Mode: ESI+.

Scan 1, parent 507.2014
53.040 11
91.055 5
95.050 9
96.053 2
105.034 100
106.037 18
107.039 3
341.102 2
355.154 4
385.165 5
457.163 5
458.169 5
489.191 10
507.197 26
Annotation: Best ion formula, uncertain: C29H31O8+. Estimated probability 0.81. Collision energy 27.5.
Peak assignments: m/z 53.040 C4H5+; m/z 91.055 C7H7+; m/z 95.050 C6H7O+; m/z 105.034 C7H5O+; m/z 355.154 C21H23O5+; m/z 385.165 C22H25O6+; m/z 489.191 C29H29O7+ (loss of H2O); m/z 507.197 precursor

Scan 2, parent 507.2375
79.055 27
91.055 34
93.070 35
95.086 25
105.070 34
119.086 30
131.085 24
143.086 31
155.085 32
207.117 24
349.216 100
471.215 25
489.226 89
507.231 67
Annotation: Fragments with one fitting formula: 155.085 C12H11+, 143.086 C11H11+, 131.085 C10H11+, 119.086 C9H11+, 105.070 C8H9+, 95.086 C7H11+, 93.070 C7H9+, 91.055 C7H7+, 79.055 C6H7+. Commonly read as 91.055 (benzyl or tropylium), though other structures fit. Collision energy 27.5.

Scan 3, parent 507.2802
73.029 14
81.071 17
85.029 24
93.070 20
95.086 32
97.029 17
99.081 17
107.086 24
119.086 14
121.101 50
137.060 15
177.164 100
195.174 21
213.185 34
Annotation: C24H43O11+; most likely C24H42O11 as [M+H]+. No structure assigned. Estimated probability 0.85. Collision energy 27.5.
Peak assignments: m/z 73.029 C3H5O2+; m/z 81.071 C6H9+; m/z 85.029 C4H5O2+; m/z 93.070 C7H9+; m/z 95.086 C7H11+; m/z 97.029 C5H5O2+; m/z 99.081 C6H11O+; m/z 107.086 C8H11+; m/z 119.086 C9H11+; m/z 121.101 C9H13+; m/z 137.060 C8H9O2+; m/z 177.164 C13H21+; m/z 195.174 C13H23O+; m/z 213.185 C13H25O2+

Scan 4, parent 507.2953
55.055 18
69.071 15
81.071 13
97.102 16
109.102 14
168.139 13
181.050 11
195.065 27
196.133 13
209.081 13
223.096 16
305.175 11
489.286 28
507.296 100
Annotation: Mass differences fit H2O to 489.286. Fragments with one fitting formula: 168.139 C10H18NO+, 109.102 C8H13+, 97.102 C7H13+. Collision energy 27.5.

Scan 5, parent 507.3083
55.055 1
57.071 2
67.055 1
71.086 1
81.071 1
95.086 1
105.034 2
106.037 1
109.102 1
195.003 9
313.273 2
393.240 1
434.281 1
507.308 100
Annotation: Fragments with one fitting formula: 109.102 C8H13+, 95.086 C7H11+. Collision energy 27.5.

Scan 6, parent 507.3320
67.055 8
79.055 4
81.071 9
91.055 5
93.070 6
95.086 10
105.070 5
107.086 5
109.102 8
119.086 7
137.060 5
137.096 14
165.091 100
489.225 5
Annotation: C29H47O7+; most likely C29H46O7 as [M+H]+. No structure assigned. Class: Prenol lipids. Estimated probability 0.79. Collision energy 27.5.
Peak assignments: m/z 67.055 C5H7+; m/z 81.071 C6H9+; m/z 91.055 C7H7+; m/z 93.070 C7H9+; m/z 95.086 C7H11+; m/z 105.070 C8H9+; m/z 107.086 C8H11+; m/z 109.102 C8H13+; m/z 119.086 C9H11+; m/z 137.060 C8H9O2+; m/z 137.096 C9H13O+; m/z 165.091 C10H13O2+

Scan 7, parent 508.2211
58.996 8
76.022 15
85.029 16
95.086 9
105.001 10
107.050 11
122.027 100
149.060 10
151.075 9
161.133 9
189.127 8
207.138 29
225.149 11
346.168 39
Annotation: C22H38NO10S+; most likely C22H37NO10S as [M+H]+. No structure assigned. Estimated probability 0.87. Collision energy 27.5.
Peak assignments: m/z 58.996 C2H3S+; m/z 76.022 C2H6NS+; m/z 85.029 C4H5O2+; m/z 95.086 C7H11+; m/z 105.001 C3H5O2S+; m/z 107.050 C7H7O+; m/z 122.027 C3H8NO2S+; m/z 149.060 C9H9O2+; m/z 151.075 C9H11O2+; m/z 161.133 C12H17+; m/z 189.127 C13H17O+; m/z 207.138 C13H19O2+; m/z 225.149 C13H21O3+; m/z 346.168 C16H28NO5S+

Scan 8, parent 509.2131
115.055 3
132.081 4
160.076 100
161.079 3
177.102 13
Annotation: Candidate ion formulas, none certain: C24H33N2O10+ (score 0.54, explains 91%). Assuming C24H33N2O10+: main product ions: 177.102 C10H13N2O+, 160.076 C10H10NO+, 132.081 C9H10N+. Collision energy 27.5.

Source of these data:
Study organism: Schisandra chinensis
Instrument: Q Exactive
Title: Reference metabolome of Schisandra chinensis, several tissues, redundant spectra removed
